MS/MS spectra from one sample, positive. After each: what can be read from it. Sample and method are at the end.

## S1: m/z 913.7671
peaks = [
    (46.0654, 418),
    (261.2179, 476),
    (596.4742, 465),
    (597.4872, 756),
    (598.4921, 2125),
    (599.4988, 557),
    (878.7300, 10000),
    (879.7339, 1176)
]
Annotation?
Mass differences fit H2O + NH3 to 878.7300. Best ion formula, uncertain: C57H102NO7+.

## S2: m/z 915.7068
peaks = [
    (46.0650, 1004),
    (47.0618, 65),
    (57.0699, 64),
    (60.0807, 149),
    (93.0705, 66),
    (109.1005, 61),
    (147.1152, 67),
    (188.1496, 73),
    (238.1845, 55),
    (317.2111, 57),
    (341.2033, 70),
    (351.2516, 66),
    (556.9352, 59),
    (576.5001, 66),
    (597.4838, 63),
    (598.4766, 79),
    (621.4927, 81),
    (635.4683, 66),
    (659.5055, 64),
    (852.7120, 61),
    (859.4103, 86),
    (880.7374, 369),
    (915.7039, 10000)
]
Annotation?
Small ions: 109.1005 C8H13+, 60.0807 C3H10N+, 57.0699 C4H9+, 46.0650 C2H8N+.

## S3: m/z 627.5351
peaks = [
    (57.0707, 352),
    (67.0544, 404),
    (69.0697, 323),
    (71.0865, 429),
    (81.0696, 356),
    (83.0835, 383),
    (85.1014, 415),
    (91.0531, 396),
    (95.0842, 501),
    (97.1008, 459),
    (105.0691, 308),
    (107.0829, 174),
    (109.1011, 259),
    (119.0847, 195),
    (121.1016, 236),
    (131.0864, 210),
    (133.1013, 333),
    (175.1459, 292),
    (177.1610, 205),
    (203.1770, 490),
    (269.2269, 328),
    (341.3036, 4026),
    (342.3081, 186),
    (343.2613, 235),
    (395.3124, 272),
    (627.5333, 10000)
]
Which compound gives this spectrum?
Fragments: 341.3036 C21H41O3+, 97.1008 C7H13+, 85.1014 C6H13+. Best ion formula, uncertain: C41H71O4+. Estimated probability 0.59.

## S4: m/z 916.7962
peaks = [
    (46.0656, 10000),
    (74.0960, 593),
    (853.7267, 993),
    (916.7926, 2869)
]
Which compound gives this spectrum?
Small ions: 74.0960 C4H12N+, 46.0656 C2H8N+.

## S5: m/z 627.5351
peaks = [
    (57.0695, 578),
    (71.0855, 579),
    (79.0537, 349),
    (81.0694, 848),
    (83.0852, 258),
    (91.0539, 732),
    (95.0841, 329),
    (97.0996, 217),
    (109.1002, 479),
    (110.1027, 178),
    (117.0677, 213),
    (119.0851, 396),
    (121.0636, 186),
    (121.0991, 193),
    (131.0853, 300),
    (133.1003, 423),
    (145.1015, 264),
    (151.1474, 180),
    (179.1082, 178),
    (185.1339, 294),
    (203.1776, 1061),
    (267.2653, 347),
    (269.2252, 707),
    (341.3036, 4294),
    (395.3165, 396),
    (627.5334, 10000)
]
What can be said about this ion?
Assigned ions: 341.3036 C21H41O3+, 91.0539 C7H7+, 81.0694 C6H9+. Best ion formula, uncertain: C41H71O4+.

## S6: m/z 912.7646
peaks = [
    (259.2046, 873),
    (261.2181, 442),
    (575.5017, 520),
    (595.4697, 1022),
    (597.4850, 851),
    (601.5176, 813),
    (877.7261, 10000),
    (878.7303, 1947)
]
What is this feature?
Mass differences fit H2O + NH3 to 877.7261. Main product ions: 877.7261 C57H97O6+, 601.5176 C39H69O4+, 597.4850 C39H65O4+, 595.4697 C39H63O4+, 575.5017 C37H67O4+, 259.2046 C18H27O+. Best ion formula, uncertain: C57H102NO7+.

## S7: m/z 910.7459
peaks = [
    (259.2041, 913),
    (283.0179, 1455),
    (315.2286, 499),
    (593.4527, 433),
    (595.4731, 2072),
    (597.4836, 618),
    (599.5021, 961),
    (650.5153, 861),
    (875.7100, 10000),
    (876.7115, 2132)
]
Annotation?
Best ion formula, uncertain: C57H100NO7+.

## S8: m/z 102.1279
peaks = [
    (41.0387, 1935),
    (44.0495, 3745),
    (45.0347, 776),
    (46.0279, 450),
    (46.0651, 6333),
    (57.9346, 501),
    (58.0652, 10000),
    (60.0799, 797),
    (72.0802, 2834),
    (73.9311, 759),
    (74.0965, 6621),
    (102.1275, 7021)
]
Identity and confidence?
Mass differences fit C2H4 to 74.0965, C4H8 to 46.0651. Fragments: 74.0965 C4H12N+, 58.0652 C3H8N+, 46.0651 C2H8N+. [M+H]+ of C6H15N, probably Triethylamine, CCN(CC)CC. Estimated probability 0.80.
Ranked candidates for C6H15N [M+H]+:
- Triethylamine, CCN(CC)CC: 0.80
- not listed: 0.20

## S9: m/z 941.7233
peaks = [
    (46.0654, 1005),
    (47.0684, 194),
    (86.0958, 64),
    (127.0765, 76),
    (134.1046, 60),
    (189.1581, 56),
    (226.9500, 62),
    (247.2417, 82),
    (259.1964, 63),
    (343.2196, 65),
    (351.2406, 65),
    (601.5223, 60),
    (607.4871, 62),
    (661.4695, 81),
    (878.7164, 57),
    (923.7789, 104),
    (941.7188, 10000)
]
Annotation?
Small ions: 86.0958 C5H12N+, 46.0654 C2H8N+.

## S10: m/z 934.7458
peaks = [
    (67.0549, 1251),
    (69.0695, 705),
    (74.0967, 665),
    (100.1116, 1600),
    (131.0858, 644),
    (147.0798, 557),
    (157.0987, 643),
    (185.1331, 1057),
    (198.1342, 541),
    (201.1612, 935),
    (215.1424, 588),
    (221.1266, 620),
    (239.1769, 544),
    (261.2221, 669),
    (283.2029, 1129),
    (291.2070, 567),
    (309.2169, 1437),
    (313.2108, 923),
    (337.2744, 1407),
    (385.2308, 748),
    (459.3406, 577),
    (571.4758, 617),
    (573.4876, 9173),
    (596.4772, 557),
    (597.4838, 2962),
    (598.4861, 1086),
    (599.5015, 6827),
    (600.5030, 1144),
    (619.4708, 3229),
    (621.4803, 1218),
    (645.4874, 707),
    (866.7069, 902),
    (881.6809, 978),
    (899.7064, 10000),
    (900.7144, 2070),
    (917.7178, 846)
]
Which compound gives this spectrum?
Mass differences fit H2O + NH3 to 899.7064. Small ions: 131.0858 C10H11+, 100.1116 C6H14N+, 74.0967 C4H12N+, 69.0695 C5H9+, 67.0549 C5H7+.

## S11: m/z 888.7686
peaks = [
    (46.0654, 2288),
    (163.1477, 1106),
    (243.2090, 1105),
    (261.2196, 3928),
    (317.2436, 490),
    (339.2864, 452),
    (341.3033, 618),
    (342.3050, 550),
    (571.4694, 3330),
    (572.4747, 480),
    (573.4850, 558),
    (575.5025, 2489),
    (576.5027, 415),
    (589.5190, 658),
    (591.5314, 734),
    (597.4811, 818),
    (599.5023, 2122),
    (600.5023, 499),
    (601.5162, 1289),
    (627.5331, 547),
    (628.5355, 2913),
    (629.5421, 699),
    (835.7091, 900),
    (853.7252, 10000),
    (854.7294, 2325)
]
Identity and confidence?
Small ions: 163.1477 C12H19+, 46.0654 C2H8N+.

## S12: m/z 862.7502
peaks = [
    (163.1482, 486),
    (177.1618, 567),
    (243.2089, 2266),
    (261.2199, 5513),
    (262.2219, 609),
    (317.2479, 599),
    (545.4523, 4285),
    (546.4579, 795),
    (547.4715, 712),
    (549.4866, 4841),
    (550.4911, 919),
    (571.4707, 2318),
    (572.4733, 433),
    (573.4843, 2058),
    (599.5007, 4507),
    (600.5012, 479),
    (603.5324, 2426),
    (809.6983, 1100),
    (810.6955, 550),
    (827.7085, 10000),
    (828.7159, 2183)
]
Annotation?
Mass differences fit H2O + NH3 to 827.7085. Main product ions: 827.7085 C53H95O6+, 261.2199 C18H29O+. Likely formula C53H96O7 ([M+NH4]+, ion C53H100NO7+). Estimated probability 0.94.

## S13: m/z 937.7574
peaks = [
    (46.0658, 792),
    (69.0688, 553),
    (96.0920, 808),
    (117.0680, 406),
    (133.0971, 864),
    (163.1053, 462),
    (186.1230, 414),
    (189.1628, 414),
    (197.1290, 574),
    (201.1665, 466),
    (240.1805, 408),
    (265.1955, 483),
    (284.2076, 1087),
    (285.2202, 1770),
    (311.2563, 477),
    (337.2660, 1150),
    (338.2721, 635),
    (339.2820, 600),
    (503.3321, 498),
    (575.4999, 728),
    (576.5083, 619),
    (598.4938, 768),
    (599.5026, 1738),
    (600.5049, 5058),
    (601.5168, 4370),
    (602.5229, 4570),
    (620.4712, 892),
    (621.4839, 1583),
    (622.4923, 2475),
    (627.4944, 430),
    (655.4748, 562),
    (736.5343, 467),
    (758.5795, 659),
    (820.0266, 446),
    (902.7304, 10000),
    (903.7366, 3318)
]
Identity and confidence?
Small ions: 133.0971 C5H13N2O2+, 46.0658 C2H8N+.

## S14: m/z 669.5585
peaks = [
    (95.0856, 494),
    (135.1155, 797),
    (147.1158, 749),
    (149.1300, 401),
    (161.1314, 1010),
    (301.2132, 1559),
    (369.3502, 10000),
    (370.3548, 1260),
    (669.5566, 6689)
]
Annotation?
Small ions: 161.1314 C12H17+, 147.1158 C11H15+. Tentative formulas, best first: C45H74NaO2+, score 0.09.

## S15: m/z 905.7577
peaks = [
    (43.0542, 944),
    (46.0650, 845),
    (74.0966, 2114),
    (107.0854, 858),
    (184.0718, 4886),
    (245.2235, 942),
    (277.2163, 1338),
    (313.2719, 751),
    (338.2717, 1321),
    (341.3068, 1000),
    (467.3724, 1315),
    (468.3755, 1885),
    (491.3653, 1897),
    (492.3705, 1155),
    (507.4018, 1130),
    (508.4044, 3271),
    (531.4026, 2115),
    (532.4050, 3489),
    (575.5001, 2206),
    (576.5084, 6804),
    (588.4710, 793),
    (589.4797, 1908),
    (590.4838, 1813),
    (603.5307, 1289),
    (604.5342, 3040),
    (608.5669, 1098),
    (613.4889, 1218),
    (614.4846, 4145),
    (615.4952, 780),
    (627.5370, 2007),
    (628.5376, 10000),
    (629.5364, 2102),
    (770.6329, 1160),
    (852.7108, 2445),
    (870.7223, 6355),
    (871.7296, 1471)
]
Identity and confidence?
Small ions: 107.0854 C8H11+, 74.0966 C4H12N+, 46.0650 C2H8N+, 43.0542 C3H7+.

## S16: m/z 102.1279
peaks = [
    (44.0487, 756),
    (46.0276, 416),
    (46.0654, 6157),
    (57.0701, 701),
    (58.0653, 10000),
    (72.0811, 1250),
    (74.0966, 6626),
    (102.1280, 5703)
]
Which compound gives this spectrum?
Mass differences fit C2H4 to 74.0966, C4H8 to 46.0654. Fragment formulas: 74.0966 C4H12N+, 72.0811 C4H10N+, 58.0653 C3H8N+, 57.0701 C4H9+, 46.0654 C2H8N+, 44.0487 C2H6N+. [M+H]+ of C6H15N, probably Triethylamine, CCN(CC)CC. Estimated probability 0.80.
Ranked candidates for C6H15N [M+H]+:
- Triethylamine, CCN(CC)CC: 0.80
- not listed: 0.20

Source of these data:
Organism: Homo sapiens
MS platform: 6545 Q-TOF LC/MS
Study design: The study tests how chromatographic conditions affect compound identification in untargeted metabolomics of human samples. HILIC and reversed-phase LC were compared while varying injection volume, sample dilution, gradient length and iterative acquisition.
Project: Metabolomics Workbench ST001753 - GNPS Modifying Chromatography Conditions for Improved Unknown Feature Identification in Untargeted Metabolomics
Tags: GNPS
